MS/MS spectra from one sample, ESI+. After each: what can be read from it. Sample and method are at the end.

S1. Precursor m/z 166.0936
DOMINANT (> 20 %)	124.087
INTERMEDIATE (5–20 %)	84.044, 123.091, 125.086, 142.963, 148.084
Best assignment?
Small ions: 84.044 C4H6NO+. No formula scored well. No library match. Retention 8.5 min.

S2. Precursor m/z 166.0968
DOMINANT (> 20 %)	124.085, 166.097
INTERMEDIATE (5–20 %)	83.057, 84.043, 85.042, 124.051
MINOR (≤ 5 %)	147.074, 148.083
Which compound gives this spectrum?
Best ion formula, uncertain: C8H12N3O+. This scan alone may not settle the call. Retention 8.5 min.

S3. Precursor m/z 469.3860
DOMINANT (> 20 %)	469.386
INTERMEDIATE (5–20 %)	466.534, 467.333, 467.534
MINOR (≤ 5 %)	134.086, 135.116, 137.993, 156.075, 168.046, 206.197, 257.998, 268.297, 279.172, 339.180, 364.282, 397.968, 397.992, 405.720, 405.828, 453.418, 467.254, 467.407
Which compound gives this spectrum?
Best ion formula, uncertain: C26H54NaO5+. Another ion of the same compound would help confirm this. Retention 8.5 min.

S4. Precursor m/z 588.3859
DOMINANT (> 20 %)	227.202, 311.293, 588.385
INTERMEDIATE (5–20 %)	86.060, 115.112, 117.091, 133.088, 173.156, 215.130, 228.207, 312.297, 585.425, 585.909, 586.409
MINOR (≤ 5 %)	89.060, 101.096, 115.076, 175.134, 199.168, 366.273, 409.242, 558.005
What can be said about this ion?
Best ion formula, uncertain: C34H54NO7+. This scan alone may not settle the call. Retention 8.5 min.
Peak formulas, by exact mass: 588.385 C34H54NO7+ (precursor); 311.293 C20H39O2+; 199.168 C12H23O2+; 117.091 C6H13O2+; 115.112 C7H15O+; 101.096 C6H13O+; 86.060 C4H8NO+
Chance of each structure for C34H50O7 [M+NH4]+: carbenoxolone, CC1(C(=O)O)CCC2(C)CCC3(C)C(=CC(=O)C4C5(C)CCC(OC(=O)CCC(=O)O)C(C)(C)C5CCC43C)C2C1: 22%; other: 78%

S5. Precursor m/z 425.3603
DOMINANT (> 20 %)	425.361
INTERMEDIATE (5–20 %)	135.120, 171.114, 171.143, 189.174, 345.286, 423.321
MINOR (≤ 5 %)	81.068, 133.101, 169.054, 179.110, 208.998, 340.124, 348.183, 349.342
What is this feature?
Best ion formula, uncertain: C26H49O4+. This scan alone may not settle the call. Retention 8.6 min.

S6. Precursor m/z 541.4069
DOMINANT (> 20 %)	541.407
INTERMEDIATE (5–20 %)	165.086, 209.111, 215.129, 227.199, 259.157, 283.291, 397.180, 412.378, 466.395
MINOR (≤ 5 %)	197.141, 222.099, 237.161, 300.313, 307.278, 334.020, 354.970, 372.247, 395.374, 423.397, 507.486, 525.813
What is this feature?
Best ion formula, uncertain: C29H58NaO7+. Another ion of the same compound would help confirm this. Retention 8.6 min.

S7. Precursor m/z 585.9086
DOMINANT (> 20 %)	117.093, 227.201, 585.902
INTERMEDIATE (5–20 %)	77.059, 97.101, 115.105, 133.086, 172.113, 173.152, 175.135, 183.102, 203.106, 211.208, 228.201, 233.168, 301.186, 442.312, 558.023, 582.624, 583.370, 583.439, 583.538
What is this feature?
Small ions: 172.113 C12H14N+, 133.086 C6H13O3+, 97.101 C7H13+, 77.059 C3H9O2+. No formula scored well. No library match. Retention 8.6 min.

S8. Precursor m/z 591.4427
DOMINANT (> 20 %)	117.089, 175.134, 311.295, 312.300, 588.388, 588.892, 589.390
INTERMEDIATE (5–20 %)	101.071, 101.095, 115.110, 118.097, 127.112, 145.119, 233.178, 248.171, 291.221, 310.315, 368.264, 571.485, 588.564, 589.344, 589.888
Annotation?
Best ion formula, uncertain: C32H63O9+. This scan alone may not settle the call. Retention 8.6 min.

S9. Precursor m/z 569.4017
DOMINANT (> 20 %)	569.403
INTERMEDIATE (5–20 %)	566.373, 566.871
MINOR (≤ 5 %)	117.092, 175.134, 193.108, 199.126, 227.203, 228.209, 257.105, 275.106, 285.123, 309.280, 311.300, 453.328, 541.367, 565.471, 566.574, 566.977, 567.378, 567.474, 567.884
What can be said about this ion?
Best ion formula, uncertain: C30H58NaO8+. This scan alone may not settle the call. Retention 8.6 min.

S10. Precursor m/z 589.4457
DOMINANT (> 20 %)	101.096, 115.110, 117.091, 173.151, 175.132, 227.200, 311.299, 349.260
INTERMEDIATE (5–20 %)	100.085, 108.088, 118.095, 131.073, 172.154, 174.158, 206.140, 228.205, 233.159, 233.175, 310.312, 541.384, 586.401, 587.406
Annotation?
Best ion formula, uncertain: C36H61O6+. This scan alone may not settle the call. Retention 8.6 min.

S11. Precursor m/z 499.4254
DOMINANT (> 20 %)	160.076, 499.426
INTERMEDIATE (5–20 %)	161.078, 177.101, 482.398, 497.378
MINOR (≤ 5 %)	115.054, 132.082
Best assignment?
[M+H]+ of C32H54N2O2; probably N-behenoyl-5-hydroxytryptamide, CCCCCCCCCCCCCCCCCCCCCC(=O)NCCc1c[nH]c2ccc(O)cc12 or a near isomer. Likely class: Indoles and derivatives. Retention 8.6 min.
Peak formulas, by exact mass: 499.426 C32H55N2O2+ (precursor); 482.398 C32H52NO2+; 177.101 C10H13N2O+; 160.076 C10H10NO+
Chance of each structure for C32H54N2O2 [M+H]+: N-behenoyl-5-hydroxytryptamide, CCCCCCCCCCCCCCCCCCCCCC(=O)NCCc1c[nH]c2ccc(O)cc12: 88%; other: 12%

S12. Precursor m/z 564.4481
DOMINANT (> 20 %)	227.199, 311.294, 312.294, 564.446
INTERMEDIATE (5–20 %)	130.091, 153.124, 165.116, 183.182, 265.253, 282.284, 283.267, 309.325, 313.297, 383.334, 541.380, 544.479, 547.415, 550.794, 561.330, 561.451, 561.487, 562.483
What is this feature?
Likely formula C30H58O8 ([M+NH4]+, ion C30H62NO8+). This scan alone may not settle the call. Retention 8.6 min.
Peak formulas, by exact mass: 564.446 C30H62NO8+ (precursor); 311.294 C20H39O2+; 265.253 C18H33O+; 227.199 C14H27O2+
Chance of each structure for C30H58O8 [M+NH4]+: CCCCCCCCCCCCCCCCCC(=O)OCCOCCOCCOCCOCC(=O)OCC (in silico): 13%; CCCCCCCCCCCCCCCCCC(=O)OCCOCCOCCOCCOCCC(=O)OC: 6%; other: 81%

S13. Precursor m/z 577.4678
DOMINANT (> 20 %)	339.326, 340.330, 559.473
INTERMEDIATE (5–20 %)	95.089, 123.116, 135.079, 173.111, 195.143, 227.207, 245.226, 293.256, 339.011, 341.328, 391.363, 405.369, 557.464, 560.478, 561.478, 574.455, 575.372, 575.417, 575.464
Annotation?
Best ion formula, uncertain: C32H65O8+. This scan alone may not settle the call. Retention 8.6 min.
Peak formulas, by exact mass: 339.326 C22H43O2+; 245.226 C18H29+; 135.079 C9H11O+
Chance of each structure for C32H64O8 [M+H]+: CCCCCCCCCCCCCCCCCC(=O)OCCCCOCCOCCOCCOCCOCCO: 12%; CCCCCCCCC=CCCCCCCCCOCCOCCOCCOCCOCCOCCOCCO: 4%; other: 84%

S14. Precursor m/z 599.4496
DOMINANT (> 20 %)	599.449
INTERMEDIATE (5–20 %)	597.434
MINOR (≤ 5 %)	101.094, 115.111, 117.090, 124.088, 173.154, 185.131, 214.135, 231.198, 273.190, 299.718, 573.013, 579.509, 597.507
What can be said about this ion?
Best ion formula, uncertain: C32H64NaO8+. Another ion of the same compound would help confirm this. Retention 8.7 min.

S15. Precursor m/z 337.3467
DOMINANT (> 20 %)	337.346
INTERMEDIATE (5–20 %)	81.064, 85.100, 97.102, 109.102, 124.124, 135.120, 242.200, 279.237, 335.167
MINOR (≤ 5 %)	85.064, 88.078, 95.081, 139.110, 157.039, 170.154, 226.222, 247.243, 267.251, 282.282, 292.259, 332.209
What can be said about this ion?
Best ion formula, uncertain: C23H45O+. Retention 8.7 min.

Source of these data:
Sample origin: Homo sapiens
MS platform: maXis impact HD
Sample: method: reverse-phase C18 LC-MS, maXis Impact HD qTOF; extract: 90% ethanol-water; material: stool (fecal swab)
Study: American Gut Phase 1 - Metabolomics
Accession: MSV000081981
